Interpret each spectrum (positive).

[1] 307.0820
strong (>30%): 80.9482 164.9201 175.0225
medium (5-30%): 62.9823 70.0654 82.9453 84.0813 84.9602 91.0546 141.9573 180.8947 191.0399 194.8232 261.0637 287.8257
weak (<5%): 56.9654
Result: Low-mass fragments fit 91.0546 C7H7+, 84.0813 C5H10N+, 70.0654 C4H8N+. Possible markers: 70.0654 (proline immonium). RT 0.6 min.

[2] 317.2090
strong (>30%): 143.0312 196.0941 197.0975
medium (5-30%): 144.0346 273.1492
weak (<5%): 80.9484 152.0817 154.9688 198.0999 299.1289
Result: Tentative composition C15H29N2O5+. A better scan would help confirm this. Some main peaks are unassigned, so the spectrum may be mixed. RT 0.6 min.

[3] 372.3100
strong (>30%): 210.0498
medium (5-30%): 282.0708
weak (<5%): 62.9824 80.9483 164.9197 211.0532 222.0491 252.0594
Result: Composition C21H42NO4+; not identified further. A better scan would help confirm this. Some main peaks are unassigned, so the spectrum may be mixed. RT 0.6 min.

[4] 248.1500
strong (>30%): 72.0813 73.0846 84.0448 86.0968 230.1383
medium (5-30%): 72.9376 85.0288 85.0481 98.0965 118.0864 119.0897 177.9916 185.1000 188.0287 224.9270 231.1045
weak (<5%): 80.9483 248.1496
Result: Tentative composition C11H22NO5+. A better scan would help confirm this. RT 0.6 min.
Assigned peaks: 72.0813 C4H10N+ loss of C7H12O5; 84.0448 C4H6NO+ loss of C7H16O4; 85.0288 C4H5O2+ loss of C7H17NO3; 86.0968 C5H12N+ loss of C6H10O5; 98.0965 C6H12N+ loss of C5H10O5; 118.0864 C5H12NO2+ loss of C6H10O3; 230.1383 C11H20NO4+ loss of H2O; 248.1496 C11H22NO5+ precursor

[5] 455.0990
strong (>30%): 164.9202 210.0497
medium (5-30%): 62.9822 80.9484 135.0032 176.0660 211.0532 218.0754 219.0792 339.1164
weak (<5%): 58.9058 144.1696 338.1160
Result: Likely inorganic or metal-containing ion. A better scan would help confirm this. RT 0.6 min.

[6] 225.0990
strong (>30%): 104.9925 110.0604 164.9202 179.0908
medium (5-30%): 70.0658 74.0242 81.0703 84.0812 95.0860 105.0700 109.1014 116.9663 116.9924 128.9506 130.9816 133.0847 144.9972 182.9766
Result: Likely inorganic or metal-containing ion. A better scan would help confirm this. RT 0.6 min.

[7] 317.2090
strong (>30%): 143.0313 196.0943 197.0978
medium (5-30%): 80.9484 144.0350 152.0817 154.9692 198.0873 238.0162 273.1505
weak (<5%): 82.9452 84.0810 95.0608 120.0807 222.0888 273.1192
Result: Tentative composition C15H29N2O5+. A better scan would help confirm this. Some main peaks are unassigned, so the spectrum may be mixed. RT 0.6 min.

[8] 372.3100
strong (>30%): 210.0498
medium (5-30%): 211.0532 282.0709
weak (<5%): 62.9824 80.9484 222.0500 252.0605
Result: Tentative composition C21H42NO4+. A better scan would help confirm this. Some main peaks are unassigned, so the spectrum may be mixed. RT 0.6 min.

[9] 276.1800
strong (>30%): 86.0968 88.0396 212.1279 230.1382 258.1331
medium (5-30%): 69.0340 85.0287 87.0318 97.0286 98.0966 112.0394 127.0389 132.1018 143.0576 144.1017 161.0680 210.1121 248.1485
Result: Likely inorganic or metal-containing ion. A better scan would help confirm this. RT 0.6 min.

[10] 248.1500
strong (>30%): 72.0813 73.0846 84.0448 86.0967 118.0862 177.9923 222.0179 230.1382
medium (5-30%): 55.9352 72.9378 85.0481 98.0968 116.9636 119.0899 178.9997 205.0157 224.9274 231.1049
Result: Tentative composition C11H22NO5+. A better scan would help confirm this. RT 0.6 min.
Assigned peaks: 72.0813 C4H10N+ loss of C7H12O5; 84.0448 C4H6NO+ loss of C7H16O4; 86.0967 C5H12N+ loss of C6H10O5; 98.0968 C6H12N+ loss of C5H10O5; 118.0862 C5H12NO2+ loss of C6H10O3; 230.1382 C11H20NO4+ loss of H2O

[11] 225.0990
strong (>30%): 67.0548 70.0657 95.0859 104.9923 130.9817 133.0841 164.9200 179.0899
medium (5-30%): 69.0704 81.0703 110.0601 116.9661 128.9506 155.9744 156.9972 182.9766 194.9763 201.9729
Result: Likely inorganic or metal-containing ion. A better scan would help confirm this. RT 0.6 min.

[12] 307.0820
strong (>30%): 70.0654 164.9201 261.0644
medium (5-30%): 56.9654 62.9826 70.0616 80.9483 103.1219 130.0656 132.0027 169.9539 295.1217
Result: Low-mass fragments fit 130.0656 C9H8N+, 103.1219 C5H15N2+, 70.0654 C4H8N+. Possible markers: 70.0654 (proline immonium). RT 0.6 min.

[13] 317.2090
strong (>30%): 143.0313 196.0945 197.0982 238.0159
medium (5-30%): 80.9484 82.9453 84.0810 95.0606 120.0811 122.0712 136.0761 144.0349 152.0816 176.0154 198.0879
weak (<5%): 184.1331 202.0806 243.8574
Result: Tentative composition C15H29N2O5+. A better scan would help confirm this. Some main peaks are unassigned, so the spectrum may be mixed. RT 0.6 min.

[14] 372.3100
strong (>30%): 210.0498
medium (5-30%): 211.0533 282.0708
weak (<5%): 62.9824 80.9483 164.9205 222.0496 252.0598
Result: Tentative composition C21H42NO4+. A better scan would help confirm this. Some main peaks are unassigned, so the spectrum may be mixed. RT 0.6 min.

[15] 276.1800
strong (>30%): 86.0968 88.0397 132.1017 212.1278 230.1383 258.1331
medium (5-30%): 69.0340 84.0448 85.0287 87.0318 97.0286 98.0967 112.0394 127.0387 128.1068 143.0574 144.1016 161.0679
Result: Likely inorganic or metal-containing ion. A better scan would help confirm this. RT 0.6 min.

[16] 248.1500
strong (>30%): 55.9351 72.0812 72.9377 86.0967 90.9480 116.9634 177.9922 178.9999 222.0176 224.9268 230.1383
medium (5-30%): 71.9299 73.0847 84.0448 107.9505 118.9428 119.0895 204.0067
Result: Tentative composition C11H22NO5+. A better scan would help confirm this. Some main peaks are unassigned, so the spectrum may be mixed. RT 0.6 min.

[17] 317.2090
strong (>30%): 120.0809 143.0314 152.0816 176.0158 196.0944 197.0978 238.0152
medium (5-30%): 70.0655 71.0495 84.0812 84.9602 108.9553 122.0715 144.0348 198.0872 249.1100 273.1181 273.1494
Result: Tentative composition C15H29N2O5+. A better scan would help confirm this. Some main peaks are unassigned, so the spectrum may be mixed. RT 0.7 min.

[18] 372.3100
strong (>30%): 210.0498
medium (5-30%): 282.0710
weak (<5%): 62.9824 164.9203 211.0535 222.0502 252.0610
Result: Tentative composition C21H42NO4+. A better scan would help confirm this. Some main peaks are unassigned, so the spectrum may be mixed. RT 0.7 min.

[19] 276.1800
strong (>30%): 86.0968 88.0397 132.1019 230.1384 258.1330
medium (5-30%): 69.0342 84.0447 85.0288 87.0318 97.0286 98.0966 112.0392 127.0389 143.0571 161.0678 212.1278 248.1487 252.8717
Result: Likely inorganic or metal-containing ion. A better scan would help confirm this. RT 0.7 min.

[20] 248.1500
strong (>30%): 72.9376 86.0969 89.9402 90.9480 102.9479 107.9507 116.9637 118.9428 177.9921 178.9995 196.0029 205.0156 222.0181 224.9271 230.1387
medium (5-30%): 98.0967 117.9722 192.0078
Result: Tentative composition C11H22NO5+. A better scan would help confirm this. Some main peaks are unassigned, so the spectrum may be mixed. RT 0.7 min.

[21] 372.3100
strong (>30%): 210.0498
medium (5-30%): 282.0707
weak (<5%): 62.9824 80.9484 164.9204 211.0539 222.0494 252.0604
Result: Tentative composition C21H42NO4+. A better scan would help confirm this. Some main peaks are unassigned, so the spectrum may be mixed. RT 0.7 min.

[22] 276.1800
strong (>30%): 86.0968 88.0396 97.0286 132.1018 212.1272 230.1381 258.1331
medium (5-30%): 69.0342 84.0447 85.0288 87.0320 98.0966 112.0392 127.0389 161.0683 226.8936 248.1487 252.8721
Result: Likely inorganic or metal-containing ion. A better scan would help confirm this. RT 0.7 min.

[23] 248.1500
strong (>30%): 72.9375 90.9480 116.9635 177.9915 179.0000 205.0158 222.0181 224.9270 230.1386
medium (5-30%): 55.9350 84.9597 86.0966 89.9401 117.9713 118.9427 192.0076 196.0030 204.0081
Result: Tentative composition C11H22NO5+. A better scan would help confirm this. Some main peaks are unassigned, so the spectrum may be mixed. RT 0.7 min.

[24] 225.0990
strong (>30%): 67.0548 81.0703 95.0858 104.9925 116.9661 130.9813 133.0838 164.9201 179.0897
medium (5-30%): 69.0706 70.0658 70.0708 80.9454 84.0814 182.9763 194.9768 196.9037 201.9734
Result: Likely inorganic or metal-containing ion. A better scan would help confirm this. RT 0.7 min.

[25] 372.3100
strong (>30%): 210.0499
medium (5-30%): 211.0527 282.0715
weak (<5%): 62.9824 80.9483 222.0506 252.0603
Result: Tentative composition C21H42NO4+. A better scan would help confirm this. Some main peaks are unassigned, so the spectrum may be mixed. RT 0.7 min.

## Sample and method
Organism or sample type: Papio
MS platform: Q Exactive
Preparation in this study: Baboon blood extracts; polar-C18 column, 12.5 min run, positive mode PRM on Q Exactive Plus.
Material: blood
Method: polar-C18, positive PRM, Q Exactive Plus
Dataset: Massive UTEP BB Pos PRM 04192019
Accession: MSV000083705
